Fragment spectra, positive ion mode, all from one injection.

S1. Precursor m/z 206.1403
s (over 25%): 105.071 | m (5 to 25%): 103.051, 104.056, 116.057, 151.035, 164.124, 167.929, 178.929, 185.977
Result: [M+H]+ of C10H15N5; best candidate, uncertain: Phenformin, N=C(N)N=C(N)NCCc1ccccc1. Retention time: 144 s.
Ranked candidates for C10H15N5 [M+H]+: 0.64 Phenformin, N=C(N)N=C(N)NCCc1ccccc1 | 0.36 not listed

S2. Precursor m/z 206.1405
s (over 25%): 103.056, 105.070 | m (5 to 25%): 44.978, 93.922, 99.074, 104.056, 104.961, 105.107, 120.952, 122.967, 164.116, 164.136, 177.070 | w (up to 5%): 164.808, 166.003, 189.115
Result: Peaks explained: 105.070 C8H9+, 103.056 C8H7+. Ion formula probably C9H20NO4+. Retention time: 154 s.

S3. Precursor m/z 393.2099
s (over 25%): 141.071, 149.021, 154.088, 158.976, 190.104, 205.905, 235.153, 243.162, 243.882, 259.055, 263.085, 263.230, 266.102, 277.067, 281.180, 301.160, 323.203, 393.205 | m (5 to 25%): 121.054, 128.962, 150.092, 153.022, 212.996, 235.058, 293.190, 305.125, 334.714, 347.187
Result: Ion formula probably C23H26FN4O+. This ion alone may not settle the call. Retention time: 172 s.

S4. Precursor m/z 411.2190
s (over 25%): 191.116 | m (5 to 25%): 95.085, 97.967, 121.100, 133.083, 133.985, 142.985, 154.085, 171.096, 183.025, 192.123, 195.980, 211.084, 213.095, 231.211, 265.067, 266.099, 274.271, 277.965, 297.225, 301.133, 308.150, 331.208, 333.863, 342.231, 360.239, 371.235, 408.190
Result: Assigned ions: 266.099 C17H13FNO+, 265.067 C17H10FO2+, 154.085 C8H12NO2+, 95.085 C7H11+. [M+H]+ of C23H27FN4O2; best candidate, uncertain: Risperidone, Cc1nc2n(c(=O)c1CCN1CCC(c3noc4cc(F)ccc34)CC1)CCCC2. Class: Pyridopyrimidines. Retention time: 176 s.
Ranked candidates for C23H27FN4O2 [M+H]+: 0.62 Risperidone, Cc1nc2n(c(=O)c1CCN1CCC(c3noc4cc(F)ccc34)CC1)CCCC2 | 0.07 Cc1nc2n(c(=O)c1CCN1CCC(c3noc4ccc(F)cc34)CC1)CCCC2 | 0.31 not listed

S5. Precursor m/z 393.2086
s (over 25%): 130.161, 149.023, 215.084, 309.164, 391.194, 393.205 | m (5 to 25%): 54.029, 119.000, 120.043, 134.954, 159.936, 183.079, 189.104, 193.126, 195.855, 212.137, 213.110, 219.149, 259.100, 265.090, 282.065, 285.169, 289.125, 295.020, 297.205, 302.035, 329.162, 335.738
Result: Ion formula probably C23H26FN4O+. This ion alone may not settle the call. Retention time: 176 s.

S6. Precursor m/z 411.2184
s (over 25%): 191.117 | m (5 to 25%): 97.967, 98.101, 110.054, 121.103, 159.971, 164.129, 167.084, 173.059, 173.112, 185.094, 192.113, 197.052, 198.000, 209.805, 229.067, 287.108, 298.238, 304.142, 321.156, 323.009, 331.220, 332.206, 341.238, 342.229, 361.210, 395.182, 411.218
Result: Fragment formulas: 395.182 C22H24FN4O2+, 321.156 C20H21N2O2+, 229.067 C14H10FO2+, 197.052 C12H6FN2+, 173.059 C11H9O2+. [M+H]+ of C23H27FN4O2; best candidate, uncertain: Risperidone, Cc1nc2n(c(=O)c1CCN1CCC(c3noc4cc(F)ccc34)CC1)CCCC2. Class: Pyridopyrimidines. Retention time: 177 s.
Ranked candidates for C23H27FN4O2 [M+H]+: 0.62 Risperidone, Cc1nc2n(c(=O)c1CCN1CCC(c3noc4cc(F)ccc34)CC1)CCCC2 | 0.07 Cc1nc2n(c(=O)c1CCN1CCC(c3noc4ccc(F)cc34)CC1)CCCC2 | 0.31 not listed

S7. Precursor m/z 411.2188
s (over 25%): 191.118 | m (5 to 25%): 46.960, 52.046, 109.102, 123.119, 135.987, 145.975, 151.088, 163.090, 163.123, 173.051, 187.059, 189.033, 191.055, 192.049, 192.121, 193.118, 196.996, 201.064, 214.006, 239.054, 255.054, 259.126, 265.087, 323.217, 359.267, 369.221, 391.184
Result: Main product ions: 191.055 C8H7N4O2+, 173.051 C10H6FN2+, 109.102 C8H13+. [M+H]+ of C23H27FN4O2; best candidate, uncertain: Risperidone, Cc1nc2n(c(=O)c1CCN1CCC(c3noc4cc(F)ccc34)CC1)CCCC2. Class: Pyridopyrimidines. Retention time: 181 s.
Ranked candidates for C23H27FN4O2 [M+H]+: 0.62 Risperidone, Cc1nc2n(c(=O)c1CCN1CCC(c3noc4cc(F)ccc34)CC1)CCCC2 | 0.05 Cc1nc2n(c(=O)c1CCN1CCC(c3noc4ccc(F)cc34)CC1)CCCC2 | 0.33 not listed

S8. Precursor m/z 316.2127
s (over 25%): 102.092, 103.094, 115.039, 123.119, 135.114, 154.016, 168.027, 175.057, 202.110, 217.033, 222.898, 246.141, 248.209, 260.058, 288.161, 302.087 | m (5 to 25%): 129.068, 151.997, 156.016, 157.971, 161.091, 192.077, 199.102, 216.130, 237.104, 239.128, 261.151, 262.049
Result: Ion formula probably C16H30NO5+. This scan alone may not settle the call. Some main peaks are unassigned, so the spectrum may be mixed. Retention time: 182 s.

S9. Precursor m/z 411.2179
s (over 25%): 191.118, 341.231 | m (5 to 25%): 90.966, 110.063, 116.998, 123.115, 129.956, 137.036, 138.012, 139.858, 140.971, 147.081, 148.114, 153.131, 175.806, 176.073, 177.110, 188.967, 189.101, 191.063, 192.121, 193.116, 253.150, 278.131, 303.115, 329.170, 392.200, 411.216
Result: Fragment formulas: 303.115 C21H16FO+, 191.063 C10H8FN2O+, 123.115 C9H15+. [M+H]+ of C23H27FN4O2; best candidate, uncertain: Risperidone, Cc1nc2n(c(=O)c1CCN1CCC(c3noc4cc(F)ccc34)CC1)CCCC2. Class: Pyridopyrimidines. Retention time: 183 s.
Ranked candidates for C23H27FN4O2 [M+H]+: 0.62 Risperidone, Cc1nc2n(c(=O)c1CCN1CCC(c3noc4cc(F)ccc34)CC1)CCCC2 | 0.09 Cc1nc2n(c(=O)c1CCN1CCC(c3noc4ccc(F)cc34)CC1)CCCC2 | 0.29 not listed

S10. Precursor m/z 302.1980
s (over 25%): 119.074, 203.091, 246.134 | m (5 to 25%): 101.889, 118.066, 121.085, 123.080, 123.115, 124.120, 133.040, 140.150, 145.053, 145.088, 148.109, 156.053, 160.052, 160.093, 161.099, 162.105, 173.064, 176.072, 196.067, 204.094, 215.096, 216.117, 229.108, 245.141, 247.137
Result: Ion formula probably C16H24N5O+. This scan alone may not settle the call. Retention time: 197 s.
Ranked candidates for C16H23N5O [M+H]+: 0.24 2-butan-2-yl-4-(4-piperazin-1-ylphenyl)-1,2,4-triazol-3-one, CCC(C)n1ncn(-c2ccc(N3CCNCC3)cc2)c1=O | 0.76 not listed

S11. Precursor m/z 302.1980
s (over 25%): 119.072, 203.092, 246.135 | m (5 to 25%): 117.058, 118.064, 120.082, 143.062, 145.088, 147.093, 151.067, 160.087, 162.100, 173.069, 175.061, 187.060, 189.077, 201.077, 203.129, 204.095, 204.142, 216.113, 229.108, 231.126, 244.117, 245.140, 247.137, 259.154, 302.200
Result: Fragments: 246.135 C12H16N5O+, 216.113 C12H14N3O+, 203.092 C10H11N4O+, 118.064 C8H8N+. C16H24N5O+; most likely C16H23N5O as [M+H]+. No structure assigned. Retention time: 198 s.
Ranked candidates for C16H23N5O [M+H]+: 0.38 2-butan-2-yl-4-(4-piperazin-1-ylphenyl)-1,2,4-triazol-3-one, CCC(C)n1ncn(-c2ccc(N3CCNCC3)cc2)c1=O | 0.62 not listed

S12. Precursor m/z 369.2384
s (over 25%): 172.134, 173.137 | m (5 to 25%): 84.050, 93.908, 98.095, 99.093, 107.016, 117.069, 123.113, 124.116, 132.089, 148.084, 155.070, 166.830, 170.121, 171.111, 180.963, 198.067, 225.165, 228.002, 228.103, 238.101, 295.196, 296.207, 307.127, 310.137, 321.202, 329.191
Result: [M+H]+ of C19H32N2O5; a weak lead is Perindopril, CCCC(NC(C)C(=O)N1C(C(=O)O)CC2CCCCC21)C(=O)OCC or something close to it. Some main peaks are unassigned, so the spectrum may be mixed. Retention time: 198 s.

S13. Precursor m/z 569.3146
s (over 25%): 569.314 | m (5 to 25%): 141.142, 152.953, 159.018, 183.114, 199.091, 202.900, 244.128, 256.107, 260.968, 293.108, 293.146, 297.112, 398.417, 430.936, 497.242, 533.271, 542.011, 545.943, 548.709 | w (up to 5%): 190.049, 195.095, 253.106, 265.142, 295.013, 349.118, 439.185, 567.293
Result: Ion formula probably C34H41N4O4+. This ion alone may not settle the call. Retention time: 199 s.

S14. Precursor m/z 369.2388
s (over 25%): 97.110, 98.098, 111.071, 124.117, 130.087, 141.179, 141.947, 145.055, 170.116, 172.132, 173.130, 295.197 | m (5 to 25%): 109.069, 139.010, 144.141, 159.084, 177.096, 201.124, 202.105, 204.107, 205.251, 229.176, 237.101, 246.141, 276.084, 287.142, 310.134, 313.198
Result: [M+H]+ of C19H32N2O5; a weak lead is Perindopril, CCCC(NC(C)C(=O)N1C(C(=O)O)CC2CCCCC21)C(=O)OCC or something close to it. Retention time: 200 s.

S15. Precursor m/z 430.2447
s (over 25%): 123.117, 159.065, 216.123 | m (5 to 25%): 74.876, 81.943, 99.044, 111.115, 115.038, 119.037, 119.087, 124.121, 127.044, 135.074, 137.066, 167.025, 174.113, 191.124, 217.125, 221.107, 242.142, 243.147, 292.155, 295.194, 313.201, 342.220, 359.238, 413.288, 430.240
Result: Likely COC(=O)CCC(=O)OCCN1C(C)(C)CC(OC(=O)CCC(=O)OC)CC1(C)C (C21H35NO8, [M+H]+). This scan alone may not settle the call. Retention time: 207 s.
Ranked candidates for C21H35NO8 [M+H]+: 0.72 COC(=O)CCC(=O)OCCN1C(C)(C)CC(OC(=O)CCC(=O)OC)CC1(C)C | 0.28 not listed

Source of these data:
Acquired on: maXis
Preparation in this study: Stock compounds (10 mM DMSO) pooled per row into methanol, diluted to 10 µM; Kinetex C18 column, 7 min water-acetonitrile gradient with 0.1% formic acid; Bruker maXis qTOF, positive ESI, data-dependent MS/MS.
Dose: 10 µM
Run type: standard
Extract: methanol
Title: NIH Pharmacologically Active Library
